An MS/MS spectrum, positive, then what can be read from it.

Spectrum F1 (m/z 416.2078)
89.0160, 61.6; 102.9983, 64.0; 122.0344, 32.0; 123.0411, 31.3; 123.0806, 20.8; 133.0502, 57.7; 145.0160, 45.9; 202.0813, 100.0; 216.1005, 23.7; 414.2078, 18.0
Small ions: 123.0806 C8H11O+, 122.0344 C5H4N3O+. It comes off at 2.4 min.

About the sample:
Sample origin: Pseudo-nitzschia multistriata
Acquired on: impact HD
Material: culture supernatant (exometabolome)
Extract: methanol; C18 solid phase extraction
Study: Pseudo-nitzschia multistriata
Tags: Pseudo-nitzschia, Natural Products, Endometabolome, Exometabolome
Repository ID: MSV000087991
